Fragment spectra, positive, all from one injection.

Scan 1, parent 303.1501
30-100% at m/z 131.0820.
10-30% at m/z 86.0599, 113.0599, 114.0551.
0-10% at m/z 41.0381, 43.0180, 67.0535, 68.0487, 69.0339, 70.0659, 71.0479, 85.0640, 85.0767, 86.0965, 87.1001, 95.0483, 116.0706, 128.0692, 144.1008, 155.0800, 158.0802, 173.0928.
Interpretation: By mass alone: 114.0551 C5H8NO2+, 86.0599 C4H8NO+, 70.0659 C4H8N+, 67.0535 C5H7+. Formula: undetermined. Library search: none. Retention time: 108 s.

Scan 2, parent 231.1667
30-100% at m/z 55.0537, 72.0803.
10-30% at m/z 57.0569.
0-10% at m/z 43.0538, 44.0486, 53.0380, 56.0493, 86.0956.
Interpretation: Formula: undetermined. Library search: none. Retention time: 105 s.

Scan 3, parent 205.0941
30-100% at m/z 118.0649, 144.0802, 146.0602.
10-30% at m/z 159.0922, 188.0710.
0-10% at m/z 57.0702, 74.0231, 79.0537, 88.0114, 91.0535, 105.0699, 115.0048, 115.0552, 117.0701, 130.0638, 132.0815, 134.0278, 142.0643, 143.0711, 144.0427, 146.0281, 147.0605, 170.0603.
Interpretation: By mass alone: 132.0815 C9H10N+. Formula: undetermined. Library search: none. Retention time: 113 s.

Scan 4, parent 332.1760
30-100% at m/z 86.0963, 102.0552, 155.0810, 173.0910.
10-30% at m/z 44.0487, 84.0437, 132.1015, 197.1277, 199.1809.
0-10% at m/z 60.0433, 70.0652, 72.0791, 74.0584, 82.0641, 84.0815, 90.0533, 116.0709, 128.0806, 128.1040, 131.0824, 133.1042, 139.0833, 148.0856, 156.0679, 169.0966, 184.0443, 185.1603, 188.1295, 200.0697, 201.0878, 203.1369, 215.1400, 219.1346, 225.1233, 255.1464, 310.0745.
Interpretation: By mass alone: 102.0552 C4H8NO2+, 86.0963 C5H12N+, 84.0437 C4H6NO+, 44.0487 C2H6N+. Possible markers: 86.0963 (leucine or isoleucine immonium). Formula: undetermined. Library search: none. Retention time: 102 s.

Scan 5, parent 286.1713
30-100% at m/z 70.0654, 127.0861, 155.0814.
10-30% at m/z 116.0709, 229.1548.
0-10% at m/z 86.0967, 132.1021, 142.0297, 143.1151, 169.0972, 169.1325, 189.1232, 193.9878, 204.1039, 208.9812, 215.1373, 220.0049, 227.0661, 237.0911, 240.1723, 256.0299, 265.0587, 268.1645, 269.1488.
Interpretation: By mass alone: 86.0967 C5H12N+, 70.0654 C4H8N+. Possible markers: 70.0654 (proline immonium). Formula: undetermined. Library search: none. Retention time: 112 s.

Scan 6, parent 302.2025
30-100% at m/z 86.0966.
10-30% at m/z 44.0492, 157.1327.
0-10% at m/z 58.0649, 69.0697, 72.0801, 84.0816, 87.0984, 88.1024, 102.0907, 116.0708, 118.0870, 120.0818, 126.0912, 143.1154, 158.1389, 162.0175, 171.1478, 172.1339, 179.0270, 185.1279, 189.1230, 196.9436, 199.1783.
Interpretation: By mass alone: 86.0966 C5H12N+, 84.0816 C5H10N+, 44.0492 C2H6N+. Possible markers: 86.0966 (leucine or isoleucine immonium). Formula: undetermined. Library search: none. Retention time: 124 s.

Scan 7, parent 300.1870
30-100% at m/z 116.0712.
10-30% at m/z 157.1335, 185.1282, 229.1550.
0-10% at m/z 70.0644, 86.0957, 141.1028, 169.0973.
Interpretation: By mass alone: 86.0957 C5H12N+, 70.0644 C4H8N+. Formula: undetermined. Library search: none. Retention time: 116 s.

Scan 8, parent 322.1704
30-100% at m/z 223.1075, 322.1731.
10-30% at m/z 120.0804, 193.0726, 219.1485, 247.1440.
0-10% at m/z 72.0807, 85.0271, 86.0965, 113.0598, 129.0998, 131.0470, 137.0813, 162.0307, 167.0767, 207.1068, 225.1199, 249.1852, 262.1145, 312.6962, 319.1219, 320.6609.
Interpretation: Best ion formula, uncertain: C14H25N3NaO4+. The call may need more than this one scan. Retention time: 120 s.
Annotated peaks: 72.0807 C4H10N+ | 86.0965 C5H12N+ | 113.0598 C6H9O2+ | 120.0804 C8H10N+ | 137.0813 C5H13O4+ | 219.1485 C13H19N2O+ | 223.1075 C11H15N2O3+ | 225.1199 C9H18N2NaO3+ | 247.1440 C14H19N2O2+ | 322.1731 precursor

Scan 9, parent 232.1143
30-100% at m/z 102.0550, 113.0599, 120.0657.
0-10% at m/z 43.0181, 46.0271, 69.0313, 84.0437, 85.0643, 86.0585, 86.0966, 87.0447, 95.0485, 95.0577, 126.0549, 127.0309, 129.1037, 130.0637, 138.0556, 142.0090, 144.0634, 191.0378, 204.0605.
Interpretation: By mass alone: 120.0657 C4H10NO3+. Formula: undetermined. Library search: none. Retention time: 123 s.

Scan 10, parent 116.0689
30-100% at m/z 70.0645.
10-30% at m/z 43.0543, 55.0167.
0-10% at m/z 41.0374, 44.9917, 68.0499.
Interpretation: Precursor loses CH2O2 to 70.0645. By mass alone: 70.0645 C4H8N+, 55.0167 C3H3O+, 43.0543 C3H7+, 41.0374 C3H5+. Possible markers: 70.0645 (proline immonium). Formula: undetermined. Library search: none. Retention time: 119 s.

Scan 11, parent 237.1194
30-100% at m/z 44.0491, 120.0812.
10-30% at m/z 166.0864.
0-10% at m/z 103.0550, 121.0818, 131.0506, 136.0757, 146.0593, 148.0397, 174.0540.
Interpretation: By mass alone: 44.0491 C2H6N+. Formula: undetermined. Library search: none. Retention time: 111 s.

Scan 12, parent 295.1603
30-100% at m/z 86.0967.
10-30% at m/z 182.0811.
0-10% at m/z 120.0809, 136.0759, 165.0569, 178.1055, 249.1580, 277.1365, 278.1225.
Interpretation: Tentative formulas, best first: C10H23N4O6+ 0.60. The first would be C10H22N4O6 as [M+H]+. Under C10H23N4O6+: main product ions: 182.0811 C9H12NO3+, 86.0967 C5H12N+. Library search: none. Retention time: 104 s.

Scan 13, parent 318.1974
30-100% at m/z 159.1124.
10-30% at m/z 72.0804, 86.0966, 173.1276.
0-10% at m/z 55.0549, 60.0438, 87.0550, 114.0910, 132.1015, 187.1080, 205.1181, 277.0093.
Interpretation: By mass alone: 87.0550 C3H7N2O+, 86.0966 C5H12N+, 72.0804 C4H10N+, 60.0438 C2H6NO+. Possible markers: 86.0966 (leucine or isoleucine immonium). Formula: undetermined. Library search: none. Retention time: 128 s.

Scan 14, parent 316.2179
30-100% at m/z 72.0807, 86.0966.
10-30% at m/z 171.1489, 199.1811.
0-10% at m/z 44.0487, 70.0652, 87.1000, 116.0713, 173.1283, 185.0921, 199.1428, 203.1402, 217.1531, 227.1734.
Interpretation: By mass alone: 86.0966 C5H12N+, 72.0807 C4H10N+, 70.0652 C4H8N+. Possible markers: 86.0966 (leucine or isoleucine immonium). Formula: undetermined. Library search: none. Retention time: 117 s.

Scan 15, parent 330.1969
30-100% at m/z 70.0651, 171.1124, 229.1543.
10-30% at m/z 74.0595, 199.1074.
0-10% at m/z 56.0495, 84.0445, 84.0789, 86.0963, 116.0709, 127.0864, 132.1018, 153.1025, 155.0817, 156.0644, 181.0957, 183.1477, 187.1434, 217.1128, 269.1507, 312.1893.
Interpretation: By mass alone: 153.1025 C8H13N2O+, 86.0963 C5H12N+, 74.0595 C3H8NO+, 70.0651 C4H8N+. Possible markers: 70.0651 (proline immonium). Formula: undetermined. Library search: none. Retention time: 111 s.

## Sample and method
Organism: Penicillium atrosanguineum
Acquired on: 6545 Q-TOF LC/MS
Preparation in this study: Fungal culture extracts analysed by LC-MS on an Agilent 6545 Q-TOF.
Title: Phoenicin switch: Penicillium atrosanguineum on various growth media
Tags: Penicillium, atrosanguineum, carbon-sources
